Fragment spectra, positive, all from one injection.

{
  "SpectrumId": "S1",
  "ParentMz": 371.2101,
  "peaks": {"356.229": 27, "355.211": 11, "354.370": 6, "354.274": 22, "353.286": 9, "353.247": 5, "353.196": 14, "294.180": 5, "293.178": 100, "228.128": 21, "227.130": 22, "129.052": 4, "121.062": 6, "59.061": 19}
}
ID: Candidate ion formulas, none certain: C18H32N2O4P+ 0.57. The first would be C18H31N2O4P as [M+H]+. Under C18H32N2O4P+: peaks explained: 353.196 C18H30N2O3P+, 59.061 C2H7N2+. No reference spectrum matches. It comes off at 98 s.

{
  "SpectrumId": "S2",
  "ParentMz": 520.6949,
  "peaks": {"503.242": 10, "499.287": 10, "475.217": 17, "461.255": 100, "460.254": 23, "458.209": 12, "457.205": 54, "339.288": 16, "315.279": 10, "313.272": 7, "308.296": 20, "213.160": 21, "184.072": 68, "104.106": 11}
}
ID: Fragments with one fitting formula: 104.106 C5H14NO+. No confident formula. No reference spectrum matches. It comes off at 102 s.

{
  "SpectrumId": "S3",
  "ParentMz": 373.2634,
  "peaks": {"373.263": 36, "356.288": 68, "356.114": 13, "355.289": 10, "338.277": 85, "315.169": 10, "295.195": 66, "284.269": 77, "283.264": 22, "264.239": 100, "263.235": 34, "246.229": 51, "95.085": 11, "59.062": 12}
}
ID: Fragments with one fitting formula: 95.085 C7H11+. No confident formula. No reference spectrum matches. It comes off at 141 s.

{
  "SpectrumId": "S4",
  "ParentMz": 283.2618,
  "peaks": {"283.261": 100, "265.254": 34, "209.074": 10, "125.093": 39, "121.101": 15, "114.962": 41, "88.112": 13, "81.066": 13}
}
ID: No confident formula. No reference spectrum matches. It comes off at 145 s.

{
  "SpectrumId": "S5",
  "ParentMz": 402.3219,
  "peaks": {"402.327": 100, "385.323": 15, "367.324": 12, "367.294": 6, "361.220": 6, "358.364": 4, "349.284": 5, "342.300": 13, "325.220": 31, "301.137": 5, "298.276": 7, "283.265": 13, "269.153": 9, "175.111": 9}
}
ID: Neutral losses: C2H4O2 to 342.300. No confident formula. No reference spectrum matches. It comes off at 153 s.

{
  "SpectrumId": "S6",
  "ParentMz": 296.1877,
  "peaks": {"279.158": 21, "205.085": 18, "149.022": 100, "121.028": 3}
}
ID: Likely Dibutyl phthalate, CCCCOC(=O)c1ccccc1C(=O)OCCCC or a close isomer (C16H22O4, [M+NH4]+). It comes off at 158 s.
Ranked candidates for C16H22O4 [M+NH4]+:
Dibutyl phthalate, CCCCOC(=O)c1ccccc1C(=O)OCCCC (45%)
Diisobutyl phthalate, CC(C)COC(=O)c1ccccc1C(=O)OCC(C)C (3%)
something else (52%)
Peak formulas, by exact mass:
149.022 C8H5O3+
279.158 C16H23O4+ (NH3 lost)

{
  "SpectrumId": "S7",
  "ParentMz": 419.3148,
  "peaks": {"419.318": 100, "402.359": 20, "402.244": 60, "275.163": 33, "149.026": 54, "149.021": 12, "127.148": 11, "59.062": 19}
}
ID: Best ion formula, uncertain: C26H43O4+. It comes off at 159 s.

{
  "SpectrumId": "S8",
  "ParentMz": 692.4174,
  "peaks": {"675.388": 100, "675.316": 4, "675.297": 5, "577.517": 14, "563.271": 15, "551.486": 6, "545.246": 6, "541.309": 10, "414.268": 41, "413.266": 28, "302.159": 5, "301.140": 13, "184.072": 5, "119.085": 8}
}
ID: Neutral losses: NH3 to 675.388. Fragments with one fitting formula: 119.085 C9H11+. No confident formula. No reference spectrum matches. It comes off at 163 s.

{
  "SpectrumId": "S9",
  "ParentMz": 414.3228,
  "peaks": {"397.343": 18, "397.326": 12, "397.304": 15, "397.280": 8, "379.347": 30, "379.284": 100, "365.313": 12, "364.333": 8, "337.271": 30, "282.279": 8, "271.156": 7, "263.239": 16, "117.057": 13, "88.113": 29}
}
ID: Neutral losses: H2O + NH3 to 379.284. Fragments with one fitting formula: 88.113 C5H14N+. Candidate ion formulas, none certain: C23H44NO5+ 0.36. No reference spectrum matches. It comes off at 167 s.

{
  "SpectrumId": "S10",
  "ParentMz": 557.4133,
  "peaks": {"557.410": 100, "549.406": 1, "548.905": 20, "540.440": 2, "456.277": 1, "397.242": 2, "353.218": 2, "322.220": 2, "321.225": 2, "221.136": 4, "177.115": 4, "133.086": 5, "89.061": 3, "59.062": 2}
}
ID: Fragments with one fitting formula: 89.061 C4H9O2+. No confident formula. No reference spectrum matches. It comes off at 168 s.

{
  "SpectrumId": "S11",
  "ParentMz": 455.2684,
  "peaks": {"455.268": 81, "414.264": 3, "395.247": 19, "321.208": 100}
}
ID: Neutral losses: C2H4O2 to 395.247. Candidate ion formulas, none certain: C30H35N2O2+ 0.10. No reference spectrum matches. It comes off at 170 s.

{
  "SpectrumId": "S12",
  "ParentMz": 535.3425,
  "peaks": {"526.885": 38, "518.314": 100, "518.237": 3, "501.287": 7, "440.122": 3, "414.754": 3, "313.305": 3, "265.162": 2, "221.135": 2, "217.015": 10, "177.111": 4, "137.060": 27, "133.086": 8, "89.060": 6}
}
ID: Neutral losses: NH3 to 518.314. Fragments with one fitting formula: 89.060 C4H9O2+. No confident formula. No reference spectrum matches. It comes off at 175 s.

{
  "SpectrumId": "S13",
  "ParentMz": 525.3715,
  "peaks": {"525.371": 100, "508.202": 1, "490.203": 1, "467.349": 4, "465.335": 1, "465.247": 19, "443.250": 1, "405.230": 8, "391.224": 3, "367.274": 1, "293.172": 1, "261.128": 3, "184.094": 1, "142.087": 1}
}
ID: Best ion formula, uncertain: C29H53N2O4S+. This ion alone may not settle the call. It comes off at 199 s.

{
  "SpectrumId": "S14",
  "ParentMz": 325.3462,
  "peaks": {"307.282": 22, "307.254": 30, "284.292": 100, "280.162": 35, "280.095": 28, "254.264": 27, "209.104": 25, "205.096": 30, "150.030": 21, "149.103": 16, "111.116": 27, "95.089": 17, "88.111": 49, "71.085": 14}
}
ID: Fragments with one fitting formula: 111.116 C8H15+, 71.085 C5H11+. No confident formula. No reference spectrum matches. It comes off at 206 s.

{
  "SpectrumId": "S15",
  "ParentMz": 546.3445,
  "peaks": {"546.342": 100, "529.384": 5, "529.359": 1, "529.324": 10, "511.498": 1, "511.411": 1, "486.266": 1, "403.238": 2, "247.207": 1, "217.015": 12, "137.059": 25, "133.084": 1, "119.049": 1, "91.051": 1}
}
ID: C28H52NO7S+; most likely C28H48O7S as [M+NH4]+. No structure assigned. It comes off at 219 s.

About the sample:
Species: Aedes albopictus
Time: 11 days post-oviposition
Method: QTOF positive mode
Treatment: short day photoperiod (8h light:16h dark), diapause
Material: eggs
Study: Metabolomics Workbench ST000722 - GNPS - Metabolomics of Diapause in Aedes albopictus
